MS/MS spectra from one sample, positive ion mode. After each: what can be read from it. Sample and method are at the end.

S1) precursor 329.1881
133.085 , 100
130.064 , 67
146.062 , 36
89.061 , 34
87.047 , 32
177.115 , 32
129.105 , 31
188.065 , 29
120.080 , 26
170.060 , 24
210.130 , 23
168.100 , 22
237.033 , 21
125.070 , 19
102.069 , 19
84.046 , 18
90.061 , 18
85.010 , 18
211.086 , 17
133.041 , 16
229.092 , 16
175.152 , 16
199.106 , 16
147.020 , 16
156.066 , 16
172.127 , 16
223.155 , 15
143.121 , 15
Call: Small ions: 89.061 C4H9O2+, 84.046 C4H6NO+. No formula scored well. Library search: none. Elutes at 3.4 min.

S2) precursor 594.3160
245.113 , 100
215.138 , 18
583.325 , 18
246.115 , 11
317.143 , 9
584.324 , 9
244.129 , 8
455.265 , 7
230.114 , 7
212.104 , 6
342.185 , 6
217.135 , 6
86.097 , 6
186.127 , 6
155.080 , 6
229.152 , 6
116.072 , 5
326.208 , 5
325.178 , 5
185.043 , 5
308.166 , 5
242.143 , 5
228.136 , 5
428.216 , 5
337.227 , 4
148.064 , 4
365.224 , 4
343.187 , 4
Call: Small ions: 116.072 C5H10NO2+, 86.097 C5H12N+. No formula scored well. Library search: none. Elutes at 3.7 min.

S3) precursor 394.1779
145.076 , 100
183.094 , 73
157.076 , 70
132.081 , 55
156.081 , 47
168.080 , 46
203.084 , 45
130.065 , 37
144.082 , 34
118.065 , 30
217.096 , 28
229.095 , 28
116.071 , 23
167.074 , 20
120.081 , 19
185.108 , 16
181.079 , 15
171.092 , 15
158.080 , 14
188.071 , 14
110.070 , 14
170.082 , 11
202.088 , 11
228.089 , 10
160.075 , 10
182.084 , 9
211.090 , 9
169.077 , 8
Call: Small ions: 116.071 C5H10NO2+. Tentative formulas, best first: C22H24N3O4+ 0.14; C20H29NO5P+ 0.10. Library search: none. Elutes at 3.7 min.

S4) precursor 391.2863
355.264 , 100 C24H35O2+
213.164 , 99 C16H21+
145.102 , 57 C11H13+
119.086 , 54 C9H11+
147.118 , 52 C11H15+
159.115 , 51
105.070 , 45 C8H9+
171.116 , 42 C13H15+
161.131 , 42 C12H17+
199.148 , 38 C15H19+
121.101 , 34 C9H13+
95.085 , 34 C7H11+
131.086 , 33 C10H11+
133.102 , 33 C10H13+
157.102 , 33 C12H13+
189.164 , 29 C14H21+
214.168 , 28
173.135 , 28
245.154 , 27 C16H21O2+
107.089 , 26
91.057 , 23
261.189 , 21
109.102 , 21 C8H13+
183.116 , 20 C14H15+
175.147 , 20 C13H19+
215.175 , 20
207.138 , 19 C13H19O2+
143.086 , 18 C11H11+
Call: Ion formula C24H39O4+; adduct and structure open. A better scan would help confirm this. (p = 0.98). Elutes at 5.2 min.

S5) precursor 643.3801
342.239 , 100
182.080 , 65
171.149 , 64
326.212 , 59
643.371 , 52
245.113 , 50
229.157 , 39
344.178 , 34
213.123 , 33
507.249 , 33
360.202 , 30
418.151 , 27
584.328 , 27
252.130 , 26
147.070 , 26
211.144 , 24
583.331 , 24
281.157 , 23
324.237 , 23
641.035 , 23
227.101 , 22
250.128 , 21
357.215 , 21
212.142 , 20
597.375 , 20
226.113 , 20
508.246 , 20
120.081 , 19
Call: Neutral losses: CH2O2 to 597.375. Tentative formulas, best first: C32H55N2O11+ 0.24. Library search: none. Elutes at 4.1 min.

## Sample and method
MS platform: maXis
Time: 3 h
Treatment: Cholic acid
Setting: bioreactor
Project: Bile Acid Bioreactor Samples
